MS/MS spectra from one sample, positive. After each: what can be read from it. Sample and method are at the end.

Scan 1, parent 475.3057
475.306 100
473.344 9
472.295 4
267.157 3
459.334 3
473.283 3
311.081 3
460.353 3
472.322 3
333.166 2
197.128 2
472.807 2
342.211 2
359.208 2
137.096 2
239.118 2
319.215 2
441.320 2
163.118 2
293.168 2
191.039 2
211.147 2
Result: Best ion formula, uncertain: C28H43O6+. A better scan would help confirm this. Observed at 6.2 min.

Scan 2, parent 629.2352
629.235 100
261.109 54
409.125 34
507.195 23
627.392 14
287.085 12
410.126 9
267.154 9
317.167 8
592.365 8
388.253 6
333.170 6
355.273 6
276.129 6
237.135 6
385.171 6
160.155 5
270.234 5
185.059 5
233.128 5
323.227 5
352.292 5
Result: By mass alone: 160.155 C6H18N5+. No confident formula. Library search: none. Observed at 6.5 min.

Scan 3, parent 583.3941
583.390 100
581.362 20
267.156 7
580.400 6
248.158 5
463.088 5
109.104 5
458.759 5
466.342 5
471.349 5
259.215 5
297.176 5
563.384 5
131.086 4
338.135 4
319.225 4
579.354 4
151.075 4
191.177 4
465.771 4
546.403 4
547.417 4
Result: Mass differences fit HCl to 547.417. By mass alone: 131.086 C10H11+. No confident formula. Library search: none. Observed at 6.7 min.

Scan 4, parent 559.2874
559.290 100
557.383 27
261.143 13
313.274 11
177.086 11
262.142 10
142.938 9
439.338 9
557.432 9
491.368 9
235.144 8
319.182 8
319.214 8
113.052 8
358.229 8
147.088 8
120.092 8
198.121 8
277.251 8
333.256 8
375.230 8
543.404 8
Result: No confident formula. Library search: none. Observed at 6.9 min.

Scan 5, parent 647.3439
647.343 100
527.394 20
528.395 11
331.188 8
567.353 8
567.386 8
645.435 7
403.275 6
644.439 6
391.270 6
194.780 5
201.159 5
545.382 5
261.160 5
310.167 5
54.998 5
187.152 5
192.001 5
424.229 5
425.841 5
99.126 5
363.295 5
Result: Mass differences fit SO3 to 567.386. No confident formula. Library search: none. Observed at 6.9 min.

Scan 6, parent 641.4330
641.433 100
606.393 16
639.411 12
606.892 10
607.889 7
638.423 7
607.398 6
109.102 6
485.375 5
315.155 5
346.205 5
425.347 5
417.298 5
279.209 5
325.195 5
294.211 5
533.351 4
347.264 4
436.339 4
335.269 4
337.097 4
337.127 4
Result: Mass differences fit H2O + NH3 to 606.393. By mass alone: 109.102 C8H13+. No confident formula. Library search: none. Observed at 7.1 min.

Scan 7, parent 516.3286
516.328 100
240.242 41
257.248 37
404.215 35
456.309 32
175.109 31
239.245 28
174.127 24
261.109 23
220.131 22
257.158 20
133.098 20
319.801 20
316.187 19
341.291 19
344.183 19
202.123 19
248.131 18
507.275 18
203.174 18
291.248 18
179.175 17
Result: Ion C28H47NNaO6+, likely [M+Na]+ of C28H47NO6; structure open. A better scan would help confirm this. Estimated probability 0.83. Observed at 7.2 min.
Peak assignments: 516.328: C28H47NNaO6+ precursor; 456.309: C26H43NNaO4+ loss of C2H4O2; 404.215: C21H33NaO6+•; 344.183: C18H27NNaO4+ loss of C10H20O2; 316.187: C17H27NNaO3+; 261.109: C13H18NaO4+; 257.248: C16H33O2+; 220.131: C11H19NNaO2+; 202.123: C13H16NO+; 175.109: C10H16NaO+; 174.127: C12H16N+

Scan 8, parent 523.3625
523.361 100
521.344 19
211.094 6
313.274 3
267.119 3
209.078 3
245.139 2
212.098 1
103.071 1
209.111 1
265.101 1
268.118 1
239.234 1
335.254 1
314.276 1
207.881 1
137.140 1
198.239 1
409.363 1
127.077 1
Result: Best ion formula, uncertain: C28H52NaO7+. Observed at 7.3 min.

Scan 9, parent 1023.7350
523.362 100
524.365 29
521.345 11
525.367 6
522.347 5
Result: Best ion formula, uncertain: C56H104NaO14+. Some main peaks are unassigned, so the spectrum may be mixed. Observed at 7.3 min.

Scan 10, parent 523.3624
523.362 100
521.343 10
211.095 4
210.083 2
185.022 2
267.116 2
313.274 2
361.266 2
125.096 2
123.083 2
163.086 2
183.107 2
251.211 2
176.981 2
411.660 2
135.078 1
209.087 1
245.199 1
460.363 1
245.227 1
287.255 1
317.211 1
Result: Best ion formula, uncertain: C28H52NaO7+. A better scan would help confirm this. Observed at 7.3 min.

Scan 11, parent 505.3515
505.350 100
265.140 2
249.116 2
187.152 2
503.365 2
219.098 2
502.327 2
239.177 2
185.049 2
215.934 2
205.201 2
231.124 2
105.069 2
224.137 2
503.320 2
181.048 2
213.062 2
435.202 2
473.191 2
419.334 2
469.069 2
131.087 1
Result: Best ion formula, uncertain: C30H49O6+. A better scan would help confirm this. Observed at 7.5 min.

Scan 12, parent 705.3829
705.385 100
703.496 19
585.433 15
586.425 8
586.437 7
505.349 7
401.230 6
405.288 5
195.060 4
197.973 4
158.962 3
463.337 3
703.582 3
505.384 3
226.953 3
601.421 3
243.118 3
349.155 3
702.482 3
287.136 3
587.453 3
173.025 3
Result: Best ion formula, uncertain: C36H58NaO12+. A better scan would help confirm this. Observed at 7.6 min.

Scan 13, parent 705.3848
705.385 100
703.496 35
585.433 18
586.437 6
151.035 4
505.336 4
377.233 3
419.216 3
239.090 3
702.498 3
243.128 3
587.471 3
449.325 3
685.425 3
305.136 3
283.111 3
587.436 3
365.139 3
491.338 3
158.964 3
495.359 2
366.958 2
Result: Best ion formula, uncertain: C36H58NaO12+. A better scan would help confirm this. Observed at 7.6 min.

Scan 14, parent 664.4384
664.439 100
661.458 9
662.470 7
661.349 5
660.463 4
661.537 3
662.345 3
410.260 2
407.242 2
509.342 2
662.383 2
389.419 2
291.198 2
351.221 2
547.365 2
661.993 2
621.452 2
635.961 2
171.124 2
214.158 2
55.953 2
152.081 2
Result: By mass alone: 152.081 C7H10N3O+. No confident formula. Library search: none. Observed at 7.6 min.

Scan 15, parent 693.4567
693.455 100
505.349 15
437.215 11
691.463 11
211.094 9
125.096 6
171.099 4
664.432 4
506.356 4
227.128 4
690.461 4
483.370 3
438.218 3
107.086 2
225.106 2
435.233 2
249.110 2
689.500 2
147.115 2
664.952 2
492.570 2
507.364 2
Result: Best ion formula, uncertain: C37H66NaO10+. Observed at 7.6 min.
Peak assignments: 693.455: C37H66NaO10+ precursor; 507.364: C28H52NaO6+ loss of C9H14O4; 483.370: C28H51O6+; 437.215: C21H34NaO8+; 435.233: C22H36NaO7+; 249.110: C12H18NaO4+; 227.128: C12H19O4+; 211.094: C9H16NaO4+; 171.099: C7H16NaO3+; 125.096: C8H13O+; 107.086: C8H11+

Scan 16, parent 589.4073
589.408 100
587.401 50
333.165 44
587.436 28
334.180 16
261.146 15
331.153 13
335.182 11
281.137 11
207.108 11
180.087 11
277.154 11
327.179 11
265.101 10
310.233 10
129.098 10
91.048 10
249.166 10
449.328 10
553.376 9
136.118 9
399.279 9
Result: No confident formula. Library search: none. Observed at 7.6 min.

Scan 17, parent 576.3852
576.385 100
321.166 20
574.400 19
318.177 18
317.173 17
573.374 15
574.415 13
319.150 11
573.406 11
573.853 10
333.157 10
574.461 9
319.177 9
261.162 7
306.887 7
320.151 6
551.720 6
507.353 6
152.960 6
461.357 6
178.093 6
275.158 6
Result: No confident formula. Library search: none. Observed at 7.8 min.

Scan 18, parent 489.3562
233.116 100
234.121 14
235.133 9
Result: Ion C28H50NaO5+, likely [M+Na]+ of C28H50O5; structure open. Estimated probability 0.84. Observed at 7.8 min.
Peak assignments: 235.133: C14H19O3+

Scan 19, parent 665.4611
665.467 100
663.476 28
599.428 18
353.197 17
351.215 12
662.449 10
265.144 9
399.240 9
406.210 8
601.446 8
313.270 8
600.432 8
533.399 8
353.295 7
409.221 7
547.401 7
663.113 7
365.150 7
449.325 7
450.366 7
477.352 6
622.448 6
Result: Mass differences fit CH2O2 + H2O to 601.446. No confident formula. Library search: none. Observed at 7.8 min.

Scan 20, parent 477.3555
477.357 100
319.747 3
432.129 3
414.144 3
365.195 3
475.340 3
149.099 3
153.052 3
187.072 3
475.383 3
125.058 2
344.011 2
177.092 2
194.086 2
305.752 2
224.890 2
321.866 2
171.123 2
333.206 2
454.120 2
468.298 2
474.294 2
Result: Best ion formula, uncertain: C29H49O5+. A better scan would help confirm this. Observed at 7.8 min.

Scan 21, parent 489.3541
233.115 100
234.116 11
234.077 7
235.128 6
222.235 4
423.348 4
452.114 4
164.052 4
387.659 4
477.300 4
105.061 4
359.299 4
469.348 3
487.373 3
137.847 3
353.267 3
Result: Best ion formula, uncertain: C30H49O5+. A better scan would help confirm this. Some main peaks are unassigned, so the spectrum may be mixed. Observed at 7.8 min.

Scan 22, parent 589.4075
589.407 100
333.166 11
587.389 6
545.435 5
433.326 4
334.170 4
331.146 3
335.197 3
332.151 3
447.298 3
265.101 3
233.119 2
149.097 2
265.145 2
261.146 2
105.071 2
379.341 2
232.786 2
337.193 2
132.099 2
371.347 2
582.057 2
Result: Best ion formula, uncertain: C35H57O7+. A better scan would help confirm this. Observed at 7.9 min.

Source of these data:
Source given for the study: Homo sapiens
MS platform: maXis
Study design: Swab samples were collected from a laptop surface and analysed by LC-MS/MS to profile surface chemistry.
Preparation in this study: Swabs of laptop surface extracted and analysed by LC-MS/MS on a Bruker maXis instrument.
Setting: laptop surface
Material: laptop surface swab
Dataset: laptop v3
Keywords: Laptop
